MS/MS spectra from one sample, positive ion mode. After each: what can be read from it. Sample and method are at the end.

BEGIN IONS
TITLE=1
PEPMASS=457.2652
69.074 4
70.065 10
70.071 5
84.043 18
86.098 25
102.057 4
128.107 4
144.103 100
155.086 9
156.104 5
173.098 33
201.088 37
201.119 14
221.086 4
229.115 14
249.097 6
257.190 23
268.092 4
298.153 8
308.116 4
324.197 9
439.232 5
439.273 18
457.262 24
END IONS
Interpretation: Ion formula probably C21H37N4O7+. Eluted at 13.5 min.
Annotated peaks: 457.262 precursor | 257.190 C18H25O+ | 229.115 C5H17N4O6+ | 201.088 C8H13N2O4+ | 155.086 C12H11+ | 144.103 C7H14NO2+ | 128.107 C7H14NO+ | 70.065 C4H8N+

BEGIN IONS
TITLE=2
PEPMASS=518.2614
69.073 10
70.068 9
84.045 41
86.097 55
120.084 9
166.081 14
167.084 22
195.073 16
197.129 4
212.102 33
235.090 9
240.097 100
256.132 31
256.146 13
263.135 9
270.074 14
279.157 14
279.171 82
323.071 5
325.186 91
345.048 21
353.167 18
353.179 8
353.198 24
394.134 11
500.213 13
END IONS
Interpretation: Ion formula probably C25H36N5O7+. Eluted at 13.5 min.
Possible structures for C25H35N5O7 [M+H]+ (probability): CCC(C)C(NC(=O)C(C)NC(=O)CNC(=O)C1CCC(=O)N1)C(=O)NC(Cc1ccccc1)C(=O)O 9% | CC(C)CC(NC(=O)C(CCC(N)=O)NC(=O)C1CCC(=O)N1)C(=O)NC(Cc1ccccc1)C(=O)O (in silico) 3% | not listed 88%
Annotated peaks: 394.134 C16H20N5O7+ (loss of C9H16) | 353.167 C24H21N2O+ (loss of CH15N3O6) | 325.186 C15H25N4O4+ (loss of C10H11NO3) | 279.171 C15H23N2O3+ | 279.157 C11H23N2O6+ | 263.135 C9H19N4O5+ | 256.132 C16H18NO2+ | 240.097 C10H14N3O4+ | 212.102 C9H14N3O3+ | 195.073 C4H11N4O5+ | 166.081 C4H12N3O4+ | 86.097 C5H12N+ | 84.045 C4H6NO+

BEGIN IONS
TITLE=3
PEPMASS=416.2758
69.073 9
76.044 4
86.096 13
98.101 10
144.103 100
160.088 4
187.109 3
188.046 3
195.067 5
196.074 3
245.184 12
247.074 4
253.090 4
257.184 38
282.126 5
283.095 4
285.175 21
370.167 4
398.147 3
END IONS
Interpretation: Ion C20H38N3O6+, likely [M+H]+ of C20H37N3O6; structure open. This scan alone may not settle the call. Eluted at 13.5 min.
Annotated peaks: 144.103 C7H14NO2+ | 86.096 C5H12N+

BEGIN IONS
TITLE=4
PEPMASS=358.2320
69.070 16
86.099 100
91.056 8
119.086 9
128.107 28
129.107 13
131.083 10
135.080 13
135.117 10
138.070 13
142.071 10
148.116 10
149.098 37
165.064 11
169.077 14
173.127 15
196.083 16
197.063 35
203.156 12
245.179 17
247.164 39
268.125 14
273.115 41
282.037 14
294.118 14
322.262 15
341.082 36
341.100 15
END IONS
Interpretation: Ion formula C17H32N3O5+; adduct and structure open. This scan alone may not settle the call. Much of the strong signal is not assigned to this ion. Eluted at 13.5 min.

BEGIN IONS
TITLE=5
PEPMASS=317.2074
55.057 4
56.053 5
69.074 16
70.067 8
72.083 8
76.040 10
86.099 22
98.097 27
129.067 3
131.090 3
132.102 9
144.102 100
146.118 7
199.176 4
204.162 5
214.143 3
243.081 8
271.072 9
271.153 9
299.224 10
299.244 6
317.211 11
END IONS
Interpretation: Candidate ion formulas, none certain: C15H29N2O5+ (score 0.15, explains 48%). Fragments with one fitting formula: 146.118 C7H16NO2+, 98.097 C6H12N+, 76.040 C2H6NO2+. Eluted at 13.5 min.

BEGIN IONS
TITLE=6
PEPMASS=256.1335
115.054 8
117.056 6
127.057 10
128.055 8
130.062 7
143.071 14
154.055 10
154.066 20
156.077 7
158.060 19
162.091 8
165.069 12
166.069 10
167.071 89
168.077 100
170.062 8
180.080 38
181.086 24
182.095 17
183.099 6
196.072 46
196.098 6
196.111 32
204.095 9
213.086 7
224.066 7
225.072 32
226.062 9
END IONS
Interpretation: Ion formula C16H18NO2+; adduct and structure open. Eluted at 13.5 min.

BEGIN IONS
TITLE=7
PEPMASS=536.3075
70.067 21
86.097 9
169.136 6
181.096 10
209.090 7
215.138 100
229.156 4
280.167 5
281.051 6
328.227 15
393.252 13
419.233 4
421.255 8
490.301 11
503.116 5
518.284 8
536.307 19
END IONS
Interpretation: Ion formula probably C26H42N5O7+. Eluted at 13.5 min.
Annotated peaks: 536.307 precursor | 490.301 C25H40N5O5+ (loss of CH2O2) | 328.227 C21H30NO2+ | 281.051 C10H9N4O6+ | 229.156 C11H21N2O3+ | 215.138 C10H19N2O3+ | 86.097 C5H12N+

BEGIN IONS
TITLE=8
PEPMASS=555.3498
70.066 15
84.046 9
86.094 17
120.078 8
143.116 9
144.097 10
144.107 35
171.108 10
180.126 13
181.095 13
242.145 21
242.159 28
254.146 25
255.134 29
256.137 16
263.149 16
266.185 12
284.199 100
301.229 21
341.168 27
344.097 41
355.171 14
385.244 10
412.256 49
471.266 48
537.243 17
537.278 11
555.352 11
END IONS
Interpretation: Ion formula probably C26H47N6O7+. This scan alone may not settle the call. Eluted at 13.5 min.
Annotated peaks: 555.352 precursor | 471.266 C21H37N5O7+• | 412.256 C19H34N5O5+ (loss of C7H13NO2) | 385.244 C18H33N4O5+ (loss of C8H14N2O2) | 355.171 C14H23N6O5+ | 341.168 C14H23N5O5+• | 301.229 C19H29N2O+ | 266.185 C14H24N3O2+ | 254.146 C7H20N5O5+ | 242.145 C6H20N5O5+ | 180.126 C10H16N2O+• | 70.066 C4H8N+

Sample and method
Source given for the study: vinegar
Mass spectrometer: Agilent 5977B,  TripleTOF5600
Material: commercial vinegar
Study: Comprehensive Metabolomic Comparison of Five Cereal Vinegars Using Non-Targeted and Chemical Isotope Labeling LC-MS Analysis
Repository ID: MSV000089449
